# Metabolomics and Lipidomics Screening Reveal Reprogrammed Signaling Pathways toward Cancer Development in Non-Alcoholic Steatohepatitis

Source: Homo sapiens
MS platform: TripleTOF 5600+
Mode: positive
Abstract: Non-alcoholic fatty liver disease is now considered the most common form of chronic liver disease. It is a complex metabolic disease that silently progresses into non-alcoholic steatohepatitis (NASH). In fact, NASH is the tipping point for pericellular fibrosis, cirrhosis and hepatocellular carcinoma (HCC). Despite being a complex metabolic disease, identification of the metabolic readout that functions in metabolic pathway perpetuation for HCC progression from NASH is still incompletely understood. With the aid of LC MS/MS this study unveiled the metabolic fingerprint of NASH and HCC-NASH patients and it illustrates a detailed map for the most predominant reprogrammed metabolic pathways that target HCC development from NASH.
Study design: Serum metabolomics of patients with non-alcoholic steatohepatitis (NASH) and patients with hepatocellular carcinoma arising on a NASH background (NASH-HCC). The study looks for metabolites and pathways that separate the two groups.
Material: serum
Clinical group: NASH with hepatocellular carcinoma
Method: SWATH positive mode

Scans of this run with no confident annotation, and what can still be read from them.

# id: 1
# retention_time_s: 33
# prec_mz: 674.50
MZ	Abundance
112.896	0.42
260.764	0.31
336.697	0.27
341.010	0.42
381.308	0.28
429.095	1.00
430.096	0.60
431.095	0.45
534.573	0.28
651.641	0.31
Reads as siloxane background ion. A better scan would help confirm this.

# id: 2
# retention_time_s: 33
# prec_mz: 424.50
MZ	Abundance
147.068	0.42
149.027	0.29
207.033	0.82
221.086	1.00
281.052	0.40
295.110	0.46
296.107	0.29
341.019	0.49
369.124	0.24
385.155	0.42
Reads as siloxane background ion. A better scan would help confirm this.

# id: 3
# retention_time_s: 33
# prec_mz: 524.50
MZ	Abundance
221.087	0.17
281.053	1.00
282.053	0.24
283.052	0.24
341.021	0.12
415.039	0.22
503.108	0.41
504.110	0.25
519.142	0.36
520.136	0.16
Reads as siloxane background ion.

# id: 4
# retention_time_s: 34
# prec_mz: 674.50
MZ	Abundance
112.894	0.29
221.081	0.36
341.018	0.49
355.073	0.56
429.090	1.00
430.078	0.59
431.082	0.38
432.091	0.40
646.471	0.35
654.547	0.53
Reads as siloxane background ion. A better scan would help confirm this.

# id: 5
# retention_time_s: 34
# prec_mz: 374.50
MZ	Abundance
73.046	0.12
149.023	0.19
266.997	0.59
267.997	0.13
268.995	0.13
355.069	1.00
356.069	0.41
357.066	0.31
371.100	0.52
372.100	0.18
Reads as siloxane background ion.

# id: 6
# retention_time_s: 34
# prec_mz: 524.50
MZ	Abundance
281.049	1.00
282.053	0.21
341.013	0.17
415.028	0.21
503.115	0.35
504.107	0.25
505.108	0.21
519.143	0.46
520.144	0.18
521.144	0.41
Reads as siloxane background ion. A better scan would help confirm this.

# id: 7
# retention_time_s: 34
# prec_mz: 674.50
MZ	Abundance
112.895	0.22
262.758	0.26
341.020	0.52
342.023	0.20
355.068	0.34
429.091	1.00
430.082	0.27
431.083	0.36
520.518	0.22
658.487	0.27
Reads as siloxane background ion. A better scan would help confirm this.

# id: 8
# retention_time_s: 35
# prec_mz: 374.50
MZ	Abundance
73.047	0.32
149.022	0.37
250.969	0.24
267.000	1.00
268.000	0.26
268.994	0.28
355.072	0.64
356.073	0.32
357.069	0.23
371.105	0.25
Reads as siloxane background ion.

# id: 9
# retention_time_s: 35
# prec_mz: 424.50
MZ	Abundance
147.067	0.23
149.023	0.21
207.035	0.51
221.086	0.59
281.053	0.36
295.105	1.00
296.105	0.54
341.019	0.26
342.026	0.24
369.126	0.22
Reads as siloxane background ion.

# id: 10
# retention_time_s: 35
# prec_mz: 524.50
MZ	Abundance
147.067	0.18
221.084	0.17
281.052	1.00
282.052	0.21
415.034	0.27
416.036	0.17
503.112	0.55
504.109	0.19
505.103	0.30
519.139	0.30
Reads as siloxane background ion.

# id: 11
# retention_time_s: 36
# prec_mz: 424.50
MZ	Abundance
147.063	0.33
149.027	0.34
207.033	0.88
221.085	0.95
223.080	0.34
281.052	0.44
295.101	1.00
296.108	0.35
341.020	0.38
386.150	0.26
Reads as siloxane background ion.

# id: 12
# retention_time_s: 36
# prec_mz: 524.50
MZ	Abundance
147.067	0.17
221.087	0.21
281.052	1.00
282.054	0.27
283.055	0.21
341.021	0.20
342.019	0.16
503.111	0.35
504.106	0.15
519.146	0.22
Reads as siloxane background ion.

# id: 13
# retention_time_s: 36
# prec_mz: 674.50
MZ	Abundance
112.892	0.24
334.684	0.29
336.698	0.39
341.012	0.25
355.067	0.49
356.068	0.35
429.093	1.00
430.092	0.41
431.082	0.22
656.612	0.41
Reads as siloxane background ion. A better scan would help confirm this.

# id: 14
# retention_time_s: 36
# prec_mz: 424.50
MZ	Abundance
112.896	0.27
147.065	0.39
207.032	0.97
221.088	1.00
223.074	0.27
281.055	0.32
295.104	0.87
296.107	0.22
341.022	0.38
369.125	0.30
Reads as siloxane background ion.

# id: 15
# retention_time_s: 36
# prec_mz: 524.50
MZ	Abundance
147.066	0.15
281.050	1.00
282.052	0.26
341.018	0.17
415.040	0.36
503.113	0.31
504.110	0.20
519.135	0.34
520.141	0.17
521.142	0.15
Reads as siloxane background ion.

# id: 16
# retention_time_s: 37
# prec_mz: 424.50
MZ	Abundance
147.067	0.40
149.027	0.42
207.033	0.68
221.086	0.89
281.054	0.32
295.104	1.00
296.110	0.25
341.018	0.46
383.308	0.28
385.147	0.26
Reads as siloxane background ion.

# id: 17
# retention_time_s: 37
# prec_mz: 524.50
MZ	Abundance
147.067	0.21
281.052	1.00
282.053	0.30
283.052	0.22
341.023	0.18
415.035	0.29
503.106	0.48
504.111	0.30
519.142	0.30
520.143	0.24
Reads as siloxane background ion.

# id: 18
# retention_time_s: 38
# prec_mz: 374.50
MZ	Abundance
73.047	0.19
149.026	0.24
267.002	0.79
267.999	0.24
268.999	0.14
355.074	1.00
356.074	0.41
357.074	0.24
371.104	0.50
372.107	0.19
Reads as siloxane background ion.

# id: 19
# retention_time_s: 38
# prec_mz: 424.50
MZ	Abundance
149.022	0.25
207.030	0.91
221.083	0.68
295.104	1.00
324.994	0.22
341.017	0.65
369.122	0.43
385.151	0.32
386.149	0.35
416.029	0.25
Reads as siloxane background ion.

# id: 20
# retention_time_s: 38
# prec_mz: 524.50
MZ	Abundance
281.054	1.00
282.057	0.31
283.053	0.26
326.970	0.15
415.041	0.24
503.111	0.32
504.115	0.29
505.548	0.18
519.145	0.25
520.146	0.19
Reads as siloxane background ion.

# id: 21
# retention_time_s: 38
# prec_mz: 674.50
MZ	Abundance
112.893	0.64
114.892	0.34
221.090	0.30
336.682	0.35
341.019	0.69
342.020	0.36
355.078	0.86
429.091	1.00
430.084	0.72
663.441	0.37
Reads as siloxane background ion. A better scan would help confirm this.

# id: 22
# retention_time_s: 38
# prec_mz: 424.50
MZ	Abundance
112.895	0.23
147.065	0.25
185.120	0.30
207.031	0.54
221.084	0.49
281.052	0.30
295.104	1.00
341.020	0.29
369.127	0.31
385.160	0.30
Reads as siloxane background ion.

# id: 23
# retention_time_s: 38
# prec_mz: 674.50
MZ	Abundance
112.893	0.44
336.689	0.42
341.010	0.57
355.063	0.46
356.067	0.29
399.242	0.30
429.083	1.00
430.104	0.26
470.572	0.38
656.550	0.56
Reads as siloxane background ion. A better scan would help confirm this.

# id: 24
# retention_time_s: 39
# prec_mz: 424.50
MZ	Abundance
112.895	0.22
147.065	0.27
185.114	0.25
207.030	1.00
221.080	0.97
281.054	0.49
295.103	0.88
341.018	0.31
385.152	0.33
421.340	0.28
Reads as siloxane background ion.

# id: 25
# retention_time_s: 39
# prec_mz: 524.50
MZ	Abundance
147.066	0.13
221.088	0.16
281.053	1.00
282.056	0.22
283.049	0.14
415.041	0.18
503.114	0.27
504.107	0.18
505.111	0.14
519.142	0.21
Reads as siloxane background ion.

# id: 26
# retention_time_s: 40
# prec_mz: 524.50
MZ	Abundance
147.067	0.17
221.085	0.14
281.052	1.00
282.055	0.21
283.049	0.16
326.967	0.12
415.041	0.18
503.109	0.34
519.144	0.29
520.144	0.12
Reads as siloxane background ion.

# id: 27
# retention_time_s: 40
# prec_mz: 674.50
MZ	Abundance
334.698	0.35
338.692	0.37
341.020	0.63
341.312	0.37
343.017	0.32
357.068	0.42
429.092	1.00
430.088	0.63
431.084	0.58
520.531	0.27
Reads as siloxane background ion. A better scan would help confirm this.

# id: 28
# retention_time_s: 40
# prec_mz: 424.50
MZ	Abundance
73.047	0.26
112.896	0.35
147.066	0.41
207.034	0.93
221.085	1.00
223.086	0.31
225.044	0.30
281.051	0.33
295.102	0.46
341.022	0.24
Reads as siloxane background ion.

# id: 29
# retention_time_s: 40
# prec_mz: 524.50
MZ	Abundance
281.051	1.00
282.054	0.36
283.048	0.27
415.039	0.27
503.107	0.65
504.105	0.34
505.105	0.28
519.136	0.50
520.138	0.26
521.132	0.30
Reads as siloxane background ion.

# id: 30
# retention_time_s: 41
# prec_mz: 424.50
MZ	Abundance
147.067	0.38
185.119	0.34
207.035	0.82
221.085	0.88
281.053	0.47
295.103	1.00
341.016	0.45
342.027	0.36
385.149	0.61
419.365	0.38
Reads as siloxane background ion. A better scan would help confirm this.
